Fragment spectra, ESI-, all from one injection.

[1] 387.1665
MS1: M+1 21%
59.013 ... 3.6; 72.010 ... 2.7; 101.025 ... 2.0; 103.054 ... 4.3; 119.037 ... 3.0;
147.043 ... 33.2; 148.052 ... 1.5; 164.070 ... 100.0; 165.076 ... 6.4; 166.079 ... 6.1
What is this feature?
Candidate ion formulas, none certain: C19H23N4O5- (100% of fragment height). If right, neutral C19H24N4O5, [M-H]-. Observed at 4.1 min.

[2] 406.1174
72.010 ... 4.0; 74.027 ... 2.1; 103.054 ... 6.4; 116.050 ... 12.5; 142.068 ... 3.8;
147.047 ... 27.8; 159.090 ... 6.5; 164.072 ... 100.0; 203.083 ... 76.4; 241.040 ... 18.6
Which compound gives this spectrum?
Candidate ion formulas, none certain: C19H21ClN3O5- (90% of fragment height). Observed at 4.1 min.

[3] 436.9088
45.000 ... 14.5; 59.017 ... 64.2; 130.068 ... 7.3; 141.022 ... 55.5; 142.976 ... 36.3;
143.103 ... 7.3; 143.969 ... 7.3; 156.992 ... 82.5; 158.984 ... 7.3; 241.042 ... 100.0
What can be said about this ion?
Reads as salt cluster ion (C5H7O14PNa5-). Observed at 4.3 min.

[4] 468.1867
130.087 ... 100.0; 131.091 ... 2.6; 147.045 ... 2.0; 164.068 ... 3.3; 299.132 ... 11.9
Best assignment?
Candidate ion formulas, none certain: C26H30NO5S- (100% of fragment height). Observed at 4.4 min.

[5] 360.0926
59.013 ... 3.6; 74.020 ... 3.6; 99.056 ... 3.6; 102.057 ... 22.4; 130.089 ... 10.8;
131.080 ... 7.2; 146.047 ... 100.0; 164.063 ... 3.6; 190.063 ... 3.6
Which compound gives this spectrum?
Candidate ion formulas, none certain: C14H18NO10- (68% of fragment height); C18H18NO5S- (74% of fragment height). If right, neutral C14H19NO10, [M-H]-. Assuming C14H18NO10-: main product ions: 146.047 C5H8NO4-, 102.057 C4H8NO2-. Observed at 4.4 min.

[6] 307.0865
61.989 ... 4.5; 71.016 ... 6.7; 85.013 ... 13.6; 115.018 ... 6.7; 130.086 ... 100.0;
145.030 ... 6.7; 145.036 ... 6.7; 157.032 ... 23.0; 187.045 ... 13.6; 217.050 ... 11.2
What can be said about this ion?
Candidate ion formulas, none certain: C13H15N4O3S- (88% of fragment height). If right, neutral C13H16N4O3S, [M-H]-. Assuming C13H15N4O3S-: assigned ions: 187.045 C8H11O3S-, 157.032 C7H9O2S-, 145.030 C9H5O2-, 85.013 C4H5S-. Observed at 4.4 min.

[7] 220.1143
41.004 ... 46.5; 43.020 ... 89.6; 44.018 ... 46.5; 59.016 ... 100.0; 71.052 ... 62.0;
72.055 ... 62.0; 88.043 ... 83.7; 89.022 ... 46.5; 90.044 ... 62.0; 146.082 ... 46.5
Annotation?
By mass alone: 41.004 C2HO-. Observed at 4.5 min.

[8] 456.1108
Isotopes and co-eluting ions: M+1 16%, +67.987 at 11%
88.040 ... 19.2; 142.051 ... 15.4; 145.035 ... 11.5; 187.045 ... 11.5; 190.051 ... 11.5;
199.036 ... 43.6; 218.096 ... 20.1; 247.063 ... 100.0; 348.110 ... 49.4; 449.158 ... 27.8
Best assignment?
By mass alone: 142.051 C6H8NO3-, 88.040 C3H6NO2-. Observed at 4.5 min.

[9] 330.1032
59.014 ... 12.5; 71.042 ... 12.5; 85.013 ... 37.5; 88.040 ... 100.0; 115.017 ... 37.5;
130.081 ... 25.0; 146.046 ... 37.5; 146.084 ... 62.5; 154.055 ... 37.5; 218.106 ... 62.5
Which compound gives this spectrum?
By mass alone: 88.040 C3H6NO2-, 59.014 C2H3O2-. Observed at 4.5 min.

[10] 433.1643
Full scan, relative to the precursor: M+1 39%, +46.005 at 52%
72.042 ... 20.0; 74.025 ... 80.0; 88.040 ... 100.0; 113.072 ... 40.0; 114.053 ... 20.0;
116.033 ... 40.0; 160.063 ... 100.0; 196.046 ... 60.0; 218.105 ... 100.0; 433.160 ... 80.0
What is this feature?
By mass alone: 113.072 C5H9N2O-, 88.040 C3H6NO2-, 74.025 C2H4NO2-. Observed at 4.5 min.

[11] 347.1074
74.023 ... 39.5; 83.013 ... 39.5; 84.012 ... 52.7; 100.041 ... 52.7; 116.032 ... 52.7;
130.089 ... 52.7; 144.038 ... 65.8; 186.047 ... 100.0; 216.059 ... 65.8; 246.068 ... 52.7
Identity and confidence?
By mass alone: 100.041 C4H6NO2-. Observed at 4.5 min.

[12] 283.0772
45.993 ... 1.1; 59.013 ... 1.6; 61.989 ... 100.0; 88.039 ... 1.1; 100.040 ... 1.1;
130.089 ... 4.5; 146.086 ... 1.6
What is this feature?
Candidate ion formulas, none certain: C12H15N2O4S- (82% of fragment height). Observed at 4.5 min.

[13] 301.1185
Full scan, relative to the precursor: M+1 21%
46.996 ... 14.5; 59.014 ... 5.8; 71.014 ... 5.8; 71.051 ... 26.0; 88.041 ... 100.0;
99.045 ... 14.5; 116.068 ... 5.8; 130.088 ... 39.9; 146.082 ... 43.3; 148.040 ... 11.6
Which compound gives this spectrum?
Candidate ion formulas, none certain: C16H17N2O4- (80% of fragment height). If right, neutral C16H18N2O4, [M-H]-. Assuming C16H17N2O4-: main product ions: 148.040 C8H6NO2-, 146.082 C6H12NO3-, 130.088 C6H12NO2-, 99.045 C5H7O2-, 88.041 C3H6NO2-, 71.051 C4H7O-, 71.014 C3H3O2-, 59.014 C2H3O2-. Observed at 4.5 min.

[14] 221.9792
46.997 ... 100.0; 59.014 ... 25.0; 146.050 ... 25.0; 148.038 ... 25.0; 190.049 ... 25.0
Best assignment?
By mass alone: 59.014 C2H3O2-. Candidate ion formulas, none certain: C10H5ClNOS- (33% of fragment height). The spectrum may be mixed. Observed at 4.6 min.

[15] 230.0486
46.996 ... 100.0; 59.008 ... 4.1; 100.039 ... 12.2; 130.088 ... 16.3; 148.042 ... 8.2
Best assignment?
Candidate ion formulas, none certain: C9H12NO4S- (63% of fragment height). Observed at 4.6 min.

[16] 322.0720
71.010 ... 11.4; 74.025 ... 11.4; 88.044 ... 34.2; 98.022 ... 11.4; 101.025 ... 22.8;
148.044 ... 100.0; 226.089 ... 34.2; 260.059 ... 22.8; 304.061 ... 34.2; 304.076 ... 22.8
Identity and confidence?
Precursor loses H2O to 304.061. By mass alone: 101.025 C4H5O3-, 74.025 C2H4NO2-. Observed at 4.6 min.

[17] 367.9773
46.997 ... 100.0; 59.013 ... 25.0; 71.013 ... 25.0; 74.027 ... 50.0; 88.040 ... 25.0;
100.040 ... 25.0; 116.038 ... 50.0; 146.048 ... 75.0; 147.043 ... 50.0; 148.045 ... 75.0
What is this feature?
By mass alone: 88.040 C3H6NO2-, 71.013 C3H3O2-, 59.013 C2H3O2-. Candidate ion formulas, none certain: C9H11N3O7PS2- (79% of fragment height). The spectrum may be mixed. Observed at 4.6 min.

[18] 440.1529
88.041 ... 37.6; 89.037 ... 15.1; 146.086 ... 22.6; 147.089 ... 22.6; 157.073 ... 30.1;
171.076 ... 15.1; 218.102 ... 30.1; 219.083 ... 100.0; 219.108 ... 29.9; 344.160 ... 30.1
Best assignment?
By mass alone: 88.041 C3H6NO2-. Observed at 4.6 min.

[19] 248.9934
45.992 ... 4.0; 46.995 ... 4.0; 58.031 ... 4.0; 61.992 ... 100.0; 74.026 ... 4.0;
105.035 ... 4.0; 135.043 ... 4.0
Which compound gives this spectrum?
Candidate ion formulas, none certain: C7H7Cl2N4O2- (82% of fragment height). The spectrum may be mixed. Observed at 4.6 min.

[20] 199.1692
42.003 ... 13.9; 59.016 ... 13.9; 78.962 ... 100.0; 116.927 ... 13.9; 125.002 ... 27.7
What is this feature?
Ion formula probably C12H23O2-. Some main peaks are unassigned, so the spectrum may be mixed. The spectrum may be mixed. Observed at 4.7 min.

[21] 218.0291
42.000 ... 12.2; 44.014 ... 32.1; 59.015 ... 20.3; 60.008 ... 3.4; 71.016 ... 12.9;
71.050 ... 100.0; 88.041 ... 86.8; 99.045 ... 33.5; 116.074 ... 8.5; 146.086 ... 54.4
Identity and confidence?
By mass alone: 88.041 C3H6NO2-, 59.015 C2H3O2-. Observed at 4.7 min.

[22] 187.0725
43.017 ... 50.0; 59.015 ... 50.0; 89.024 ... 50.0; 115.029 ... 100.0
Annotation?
Ion formula probably C7H11N2O4-. The spectrum may be mixed. Observed at 4.7 min.
Peak formulas, by exact mass: 59.015: C2H3O2- loss of C5H8N2O2; 89.024: C3H5O3- loss of C4H6N2O

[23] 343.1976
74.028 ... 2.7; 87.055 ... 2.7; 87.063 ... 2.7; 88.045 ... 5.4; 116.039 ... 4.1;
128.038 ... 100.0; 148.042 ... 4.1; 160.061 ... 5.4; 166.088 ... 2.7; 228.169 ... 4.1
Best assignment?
Ion formula probably C15H27N4O5-. This spectrum alone may not be enough to confirm it. The spectrum may be mixed. Observed at 4.7 min.
Peak formulas, by exact mass: 160.061: C6H10NO4- loss of C9H17N3O

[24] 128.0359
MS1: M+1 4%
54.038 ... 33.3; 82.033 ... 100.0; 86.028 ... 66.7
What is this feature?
Composition C5H6NO3-; not identified further. This scan alone may not settle the call. Observed at 4.7 min.

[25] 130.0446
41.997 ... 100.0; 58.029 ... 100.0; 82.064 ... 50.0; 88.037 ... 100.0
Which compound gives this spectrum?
Ion formula probably C4H8N3S-. Some main peaks are unassigned, so the spectrum may be mixed. The spectrum may be mixed. Observed at 4.7 min.

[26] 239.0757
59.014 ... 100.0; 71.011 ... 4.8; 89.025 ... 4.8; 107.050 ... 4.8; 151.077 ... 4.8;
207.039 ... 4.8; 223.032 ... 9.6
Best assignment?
Precursor loses C6H12O6 to 59.014. By mass alone: 59.014 C2H3O2-. Candidate ion formulas, none certain: C8H15O8- (60% of fragment height); C12H15O3S- (69% of fragment height). Observed at 4.7 min.

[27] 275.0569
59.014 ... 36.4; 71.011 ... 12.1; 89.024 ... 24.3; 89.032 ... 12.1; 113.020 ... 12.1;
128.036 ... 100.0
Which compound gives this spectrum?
By mass alone: 89.024 C3H5O3-, 59.014 C2H3O2-. Observed at 4.7 min.

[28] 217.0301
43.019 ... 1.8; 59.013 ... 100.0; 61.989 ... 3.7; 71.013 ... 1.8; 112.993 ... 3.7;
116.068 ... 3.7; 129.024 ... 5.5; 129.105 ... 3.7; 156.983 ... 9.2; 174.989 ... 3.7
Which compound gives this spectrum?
By mass alone: 59.013 C2H3O2-. Candidate ion formulas, none certain: C7H9N2O4S- (71% of fragment height). Observed at 4.7 min.

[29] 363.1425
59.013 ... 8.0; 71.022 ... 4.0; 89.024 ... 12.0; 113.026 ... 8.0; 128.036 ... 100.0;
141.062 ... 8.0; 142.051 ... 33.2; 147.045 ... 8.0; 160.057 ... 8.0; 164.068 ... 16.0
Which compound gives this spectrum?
By mass alone: 142.051 C6H8NO3-, 113.026 C5H5O3-, 89.024 C3H5O3-, 59.013 C2H3O2-. Observed at 4.7 min.

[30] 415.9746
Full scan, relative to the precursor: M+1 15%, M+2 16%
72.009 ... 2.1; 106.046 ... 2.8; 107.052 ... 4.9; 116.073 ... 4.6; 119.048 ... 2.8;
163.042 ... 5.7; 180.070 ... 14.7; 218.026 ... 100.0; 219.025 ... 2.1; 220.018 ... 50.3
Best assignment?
No confident match or formula. Observed at 4.9 min.

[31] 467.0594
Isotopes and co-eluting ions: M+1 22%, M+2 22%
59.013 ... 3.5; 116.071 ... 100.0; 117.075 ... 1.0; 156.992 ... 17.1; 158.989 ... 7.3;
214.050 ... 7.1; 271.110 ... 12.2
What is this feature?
By mass alone: 116.071 C5H10NO2-. Candidate ion formulas, none certain: C19H19N2O8S2- (100% of fragment height). Observed at 4.9 min.

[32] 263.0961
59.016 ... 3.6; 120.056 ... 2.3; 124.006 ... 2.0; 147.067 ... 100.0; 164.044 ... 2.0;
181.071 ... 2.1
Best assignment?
Candidate ion formulas, none certain: C11H19O5S- (65% of fragment height); C12H15N4OS- (73% of fragment height). Observed at 5.0 min.

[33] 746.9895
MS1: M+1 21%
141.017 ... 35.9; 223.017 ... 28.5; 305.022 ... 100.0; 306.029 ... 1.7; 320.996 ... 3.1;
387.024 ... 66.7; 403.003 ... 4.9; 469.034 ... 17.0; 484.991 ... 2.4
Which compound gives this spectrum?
Reads as salt cluster ion (C16H27O20PNa6K-). Observed at 5.0 min.

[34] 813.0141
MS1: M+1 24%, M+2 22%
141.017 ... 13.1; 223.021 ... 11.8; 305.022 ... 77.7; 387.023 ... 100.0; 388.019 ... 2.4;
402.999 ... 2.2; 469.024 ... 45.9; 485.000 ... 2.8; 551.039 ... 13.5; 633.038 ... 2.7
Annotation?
Reads as salt cluster ion (C20H30O20Na8K-). Observed at 5.0 min.

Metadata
Species: Homo sapiens
Acquired on: ABI Sciex 6600 TripleTOF
Run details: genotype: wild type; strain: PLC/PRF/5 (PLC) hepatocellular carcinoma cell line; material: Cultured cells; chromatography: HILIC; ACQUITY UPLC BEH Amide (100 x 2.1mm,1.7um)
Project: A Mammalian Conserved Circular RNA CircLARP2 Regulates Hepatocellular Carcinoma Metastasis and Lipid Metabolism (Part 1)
